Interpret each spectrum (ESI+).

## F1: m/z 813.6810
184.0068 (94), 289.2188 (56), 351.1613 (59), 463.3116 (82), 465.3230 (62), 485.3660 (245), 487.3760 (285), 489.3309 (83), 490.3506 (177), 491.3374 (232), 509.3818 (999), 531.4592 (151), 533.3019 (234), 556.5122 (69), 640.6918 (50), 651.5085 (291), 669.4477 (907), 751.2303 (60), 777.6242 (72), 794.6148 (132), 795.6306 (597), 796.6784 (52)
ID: Tentative composition C51H90NO6+. What was isolated is the M+1 isotope of that ion. It comes off at 19.7 min.

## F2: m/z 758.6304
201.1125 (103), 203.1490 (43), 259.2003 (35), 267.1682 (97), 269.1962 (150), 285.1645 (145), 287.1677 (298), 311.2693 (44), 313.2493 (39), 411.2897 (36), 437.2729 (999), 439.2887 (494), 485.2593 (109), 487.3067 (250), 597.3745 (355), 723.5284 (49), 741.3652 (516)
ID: Tentative composition C47H84NO6+. It comes off at 19.8 min.
Peak assignments: 201.1125 C10H17O4+; 285.1645 C22H21+

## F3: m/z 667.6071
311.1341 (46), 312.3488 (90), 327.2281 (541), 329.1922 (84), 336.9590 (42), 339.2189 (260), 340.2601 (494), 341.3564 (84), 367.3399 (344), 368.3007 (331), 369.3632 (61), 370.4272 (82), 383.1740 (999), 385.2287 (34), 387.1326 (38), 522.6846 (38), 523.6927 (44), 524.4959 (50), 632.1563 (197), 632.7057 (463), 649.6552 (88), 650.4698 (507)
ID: Tentative composition C41H80NO5+. What was isolated is the M+1 isotope of that ion. It comes off at 19.2 min.

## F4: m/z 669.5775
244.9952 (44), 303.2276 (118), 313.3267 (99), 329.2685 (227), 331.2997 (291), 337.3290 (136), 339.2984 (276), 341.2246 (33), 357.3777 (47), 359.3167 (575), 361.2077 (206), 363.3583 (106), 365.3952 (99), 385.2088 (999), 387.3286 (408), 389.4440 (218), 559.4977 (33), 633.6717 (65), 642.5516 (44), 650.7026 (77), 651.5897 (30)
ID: Tentative composition C39H77N2O6+. Another ion of the same compound would help confirm this. Some main peaks are unassigned, so the spectrum may be mixed. It comes off at 18.2 min.

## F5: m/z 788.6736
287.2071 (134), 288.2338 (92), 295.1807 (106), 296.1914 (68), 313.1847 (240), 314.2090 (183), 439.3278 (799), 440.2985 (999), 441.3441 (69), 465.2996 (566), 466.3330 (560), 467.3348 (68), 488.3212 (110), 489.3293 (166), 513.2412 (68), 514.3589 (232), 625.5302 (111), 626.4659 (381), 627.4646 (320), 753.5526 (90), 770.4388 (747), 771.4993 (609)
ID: Tentative composition C49H90NO6+. A better scan would help confirm this. It comes off at 21.0 min.

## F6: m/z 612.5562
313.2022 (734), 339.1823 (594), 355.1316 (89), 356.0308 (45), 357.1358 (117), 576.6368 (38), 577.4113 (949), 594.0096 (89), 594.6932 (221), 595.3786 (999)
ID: Tentative composition C37H74NO5+. A better scan would help confirm this. Some main peaks are unassigned, so the spectrum may be mixed. It comes off at 18.5 min.

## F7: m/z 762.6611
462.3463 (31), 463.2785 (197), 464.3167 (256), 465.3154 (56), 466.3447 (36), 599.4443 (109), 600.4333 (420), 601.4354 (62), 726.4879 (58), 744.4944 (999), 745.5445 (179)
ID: Tentative composition C47H88NO6+. A better scan would help confirm this. Some main peaks are unassigned, so the spectrum may be mixed. It comes off at 19.8 min.

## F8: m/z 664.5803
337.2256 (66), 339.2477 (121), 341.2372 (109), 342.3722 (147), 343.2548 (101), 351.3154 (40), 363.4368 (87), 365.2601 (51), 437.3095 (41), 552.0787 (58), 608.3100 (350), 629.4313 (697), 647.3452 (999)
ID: Tentative composition C41H76NO5+. What was isolated is the M+2 isotope of that ion. It comes off at 17.8 min.

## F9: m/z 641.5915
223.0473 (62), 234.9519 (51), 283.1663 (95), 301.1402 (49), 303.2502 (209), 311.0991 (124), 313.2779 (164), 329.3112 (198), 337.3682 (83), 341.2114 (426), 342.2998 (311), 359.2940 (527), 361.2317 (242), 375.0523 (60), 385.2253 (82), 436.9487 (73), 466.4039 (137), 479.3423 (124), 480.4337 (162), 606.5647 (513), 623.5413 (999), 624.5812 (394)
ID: Tentative composition C39H78NO5+. What was isolated is the M+1 isotope of that ion. It comes off at 19.0 min.

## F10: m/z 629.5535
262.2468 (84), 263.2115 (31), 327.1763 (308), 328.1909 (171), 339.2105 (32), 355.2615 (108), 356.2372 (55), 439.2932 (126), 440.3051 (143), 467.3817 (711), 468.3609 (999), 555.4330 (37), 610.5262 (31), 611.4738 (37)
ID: Tentative composition C37H74NO6+. What was isolated is the M+1 isotope of that ion. It comes off at 18.2 min.

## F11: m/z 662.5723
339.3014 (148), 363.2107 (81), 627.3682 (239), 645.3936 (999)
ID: Tentative composition C41H76NO5+. Some main peaks are unassigned, so the spectrum may be mixed. It comes off at 17.1 min.

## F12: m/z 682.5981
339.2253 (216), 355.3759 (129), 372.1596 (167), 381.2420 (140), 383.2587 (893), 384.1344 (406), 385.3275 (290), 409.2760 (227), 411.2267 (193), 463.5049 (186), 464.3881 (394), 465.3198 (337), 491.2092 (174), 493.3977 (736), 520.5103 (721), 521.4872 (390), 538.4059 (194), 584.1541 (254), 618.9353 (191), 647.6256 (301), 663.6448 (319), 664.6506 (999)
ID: Tentative composition C41H80NO6+. A better scan would help confirm this. Some main peaks are unassigned, so the spectrum may be mixed. It comes off at 18.3 min.

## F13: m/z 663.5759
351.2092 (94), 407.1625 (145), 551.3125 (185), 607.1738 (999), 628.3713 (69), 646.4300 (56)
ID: Tentative composition C41H76NO5+. What was isolated is the M+1 isotope of that ion. It comes off at 17.0 min.

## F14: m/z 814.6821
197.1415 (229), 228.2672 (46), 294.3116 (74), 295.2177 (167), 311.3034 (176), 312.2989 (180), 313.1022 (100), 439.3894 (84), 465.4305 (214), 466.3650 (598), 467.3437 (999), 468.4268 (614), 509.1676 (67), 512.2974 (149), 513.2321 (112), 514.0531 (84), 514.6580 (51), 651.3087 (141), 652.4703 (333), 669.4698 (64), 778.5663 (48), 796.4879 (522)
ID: Tentative composition C51H90NO6+. What was isolated is the M+2 isotope of that ion. It comes off at 20.0 min.

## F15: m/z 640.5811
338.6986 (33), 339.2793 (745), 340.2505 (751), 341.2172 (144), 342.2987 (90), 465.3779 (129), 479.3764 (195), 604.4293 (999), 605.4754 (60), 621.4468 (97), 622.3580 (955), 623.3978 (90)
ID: Tentative composition C39H78NO5+. A better scan would help confirm this. Some main peaks are unassigned, so the spectrum may be mixed. It comes off at 17.9 min.

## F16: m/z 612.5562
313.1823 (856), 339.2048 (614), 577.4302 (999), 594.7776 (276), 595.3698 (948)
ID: Tentative composition C37H74NO5+. A better scan would help confirm this. Some main peaks are unassigned, so the spectrum may be mixed. It comes off at 17.4 min.

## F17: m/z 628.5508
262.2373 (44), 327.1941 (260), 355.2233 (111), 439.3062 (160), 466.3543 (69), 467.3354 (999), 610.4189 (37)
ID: Tentative composition C37H74NO6+. A better scan would help confirm this. Some main peaks are unassigned, so the spectrum may be mixed. It comes off at 18.1 min.

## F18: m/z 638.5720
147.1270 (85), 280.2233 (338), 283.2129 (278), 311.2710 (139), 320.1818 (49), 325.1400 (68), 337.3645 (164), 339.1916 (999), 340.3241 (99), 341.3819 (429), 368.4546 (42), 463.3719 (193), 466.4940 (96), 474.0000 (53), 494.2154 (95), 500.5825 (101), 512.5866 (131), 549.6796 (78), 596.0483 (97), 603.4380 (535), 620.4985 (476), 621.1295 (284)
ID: Tentative composition C39H76NO5+. Some main peaks are unassigned, so the spectrum may be mixed. It comes off at 18.5 min.

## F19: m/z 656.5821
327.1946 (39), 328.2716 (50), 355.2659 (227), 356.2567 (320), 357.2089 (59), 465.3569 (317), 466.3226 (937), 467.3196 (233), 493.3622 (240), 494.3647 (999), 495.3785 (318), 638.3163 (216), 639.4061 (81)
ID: Tentative composition C39H78NO6+. A better scan would help confirm this. Some main peaks are unassigned, so the spectrum may be mixed. It comes off at 18.3 min.

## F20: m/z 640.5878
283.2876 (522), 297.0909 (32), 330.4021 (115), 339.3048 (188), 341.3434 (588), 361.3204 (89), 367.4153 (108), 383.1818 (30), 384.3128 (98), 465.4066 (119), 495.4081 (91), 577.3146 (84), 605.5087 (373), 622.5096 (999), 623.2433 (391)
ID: Tentative composition C39H78NO5+. Some main peaks are unassigned, so the spectrum may be mixed. It comes off at 19.0 min.

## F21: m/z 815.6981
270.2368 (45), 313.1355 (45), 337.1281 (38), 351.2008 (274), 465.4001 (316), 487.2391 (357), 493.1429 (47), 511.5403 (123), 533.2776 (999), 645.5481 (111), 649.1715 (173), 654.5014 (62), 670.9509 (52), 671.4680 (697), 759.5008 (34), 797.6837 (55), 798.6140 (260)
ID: Tentative composition C51H92NO6+. What was isolated is the M+1 isotope of that ion. It comes off at 20.5 min.

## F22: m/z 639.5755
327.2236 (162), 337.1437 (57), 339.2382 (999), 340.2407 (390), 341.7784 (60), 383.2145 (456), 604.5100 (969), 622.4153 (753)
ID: Tentative composition C39H76NO5+. What was isolated is the M+1 isotope of that ion. It comes off at 17.5 min.

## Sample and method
Species: Mus musculus
Instrument: LTQ-FT Thermo Scientific
Material: hepatocyte lipid droplets
Genotype: wild type
Method: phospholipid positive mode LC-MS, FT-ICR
Treatment: fed high-fat diet
Project: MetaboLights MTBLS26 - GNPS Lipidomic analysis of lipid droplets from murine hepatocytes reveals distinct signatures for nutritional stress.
Tags: murine
